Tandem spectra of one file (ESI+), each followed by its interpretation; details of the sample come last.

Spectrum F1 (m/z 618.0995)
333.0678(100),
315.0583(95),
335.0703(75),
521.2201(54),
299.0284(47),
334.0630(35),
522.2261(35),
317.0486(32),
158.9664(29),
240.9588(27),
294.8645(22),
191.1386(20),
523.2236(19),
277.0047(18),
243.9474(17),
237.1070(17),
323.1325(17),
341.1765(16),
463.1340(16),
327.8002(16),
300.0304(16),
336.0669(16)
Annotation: Tentative composition C29H27Cl3N3O6+. A better scan would help confirm this. Estimated probability 0.70. RT = 9.0 min.
Structure candidates for C29H26Cl3N3O6 [M+H]+, most likely first: CC(C)(O)c1onc(-c2c(Cl)cccc2Cl)c1COc1ccc(C2(O)CCN(c3ccc(C(=O)O)cn3)C2)c(Cl)c1 (13%) | CC(C)(O)c1onc(-c2cccc(Cl)c2Cl)c1COc1ccc(C2(O)CCN(c3ccc(C(=O)O)cn3)C2)c(Cl)c1 (11%) | none of these (76%)
Fragment ions: 191.1386 C8H19N2O3+

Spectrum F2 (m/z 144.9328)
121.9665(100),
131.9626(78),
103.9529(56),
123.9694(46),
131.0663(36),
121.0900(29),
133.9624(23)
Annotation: Reads as inorganic or metal-containing ion. Estimated probability 0.80. RT = 9.1 min

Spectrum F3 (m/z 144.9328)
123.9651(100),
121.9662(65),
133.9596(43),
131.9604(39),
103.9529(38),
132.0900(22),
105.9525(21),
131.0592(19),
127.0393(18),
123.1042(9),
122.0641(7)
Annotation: Reads as inorganic or metal-containing ion. Estimated probability 0.80. RT = 8.8 min

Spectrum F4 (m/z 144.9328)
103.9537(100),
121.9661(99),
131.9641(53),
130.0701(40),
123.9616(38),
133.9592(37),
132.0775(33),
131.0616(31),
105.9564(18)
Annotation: Reads as inorganic or metal-containing ion. Estimated probability 0.80. RT = 8.8 min

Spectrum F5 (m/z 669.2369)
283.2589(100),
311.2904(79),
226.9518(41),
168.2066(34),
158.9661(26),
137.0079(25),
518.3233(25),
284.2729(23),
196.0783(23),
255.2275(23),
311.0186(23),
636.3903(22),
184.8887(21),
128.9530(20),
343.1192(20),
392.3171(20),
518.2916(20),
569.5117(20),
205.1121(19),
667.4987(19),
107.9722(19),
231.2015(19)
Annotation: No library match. No confident formula. RT = 9.0 min

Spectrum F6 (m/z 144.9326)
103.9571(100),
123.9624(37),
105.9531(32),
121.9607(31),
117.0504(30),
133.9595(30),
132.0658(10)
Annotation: Reads as inorganic or metal-containing ion. A better scan would help confirm this. Estimated probability 0.71. RT = 9.4 min

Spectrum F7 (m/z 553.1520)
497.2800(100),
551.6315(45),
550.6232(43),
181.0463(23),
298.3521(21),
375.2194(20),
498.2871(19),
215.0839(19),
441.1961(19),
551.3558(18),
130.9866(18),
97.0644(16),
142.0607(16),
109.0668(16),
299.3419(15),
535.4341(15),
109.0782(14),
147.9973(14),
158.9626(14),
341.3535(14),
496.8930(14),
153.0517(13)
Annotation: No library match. No confident formula. Fragments with one fitting formula: 109.0782 C6H9N2+, 109.0668 C7H9O+. RT = 8.8 min

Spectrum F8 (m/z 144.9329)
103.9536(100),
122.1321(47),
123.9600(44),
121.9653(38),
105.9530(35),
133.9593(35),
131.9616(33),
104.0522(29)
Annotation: Reads as inorganic or metal-containing ion. Estimated probability 0.80. RT = 9.1 min

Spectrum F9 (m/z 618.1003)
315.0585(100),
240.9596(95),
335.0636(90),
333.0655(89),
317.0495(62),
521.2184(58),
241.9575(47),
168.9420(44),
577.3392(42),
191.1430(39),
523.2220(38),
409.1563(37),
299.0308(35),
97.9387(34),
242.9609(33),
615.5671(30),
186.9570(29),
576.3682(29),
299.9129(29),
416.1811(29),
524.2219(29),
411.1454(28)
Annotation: Tentative composition C29H27Cl3N3O6+. A better scan would help confirm this. Estimated probability 0.70. RT = 9.0 min.
Structure candidates for C29H26Cl3N3O6 [M+H]+, most likely first: CC(C)(O)c1onc(-c2c(Cl)cccc2Cl)c1COc1ccc(C2(O)CCN(c3ccc(C(=O)O)cn3)C2)c(Cl)c1 (13%) | CC(C)(O)c1onc(-c2cccc(Cl)c2Cl)c1COc1ccc(C2(O)CCN(c3ccc(C(=O)O)cn3)C2)c(Cl)c1 (11%) | none of these (76%)
Fragment ions: 186.9570 C4H5Cl2O4+ | 191.1430 C13H19O+ | 242.9609 C10H5Cl2O3+ | 416.1811 C27H27ClNO+

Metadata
MS platform: maXis
Run details: method: Bruker maXis qTOF, positive ESI, C18 reversed phase LC-MS/MS; run type: standard; material: natural product library compound MLS001158092
Study: NIH Natural Products Library
Repository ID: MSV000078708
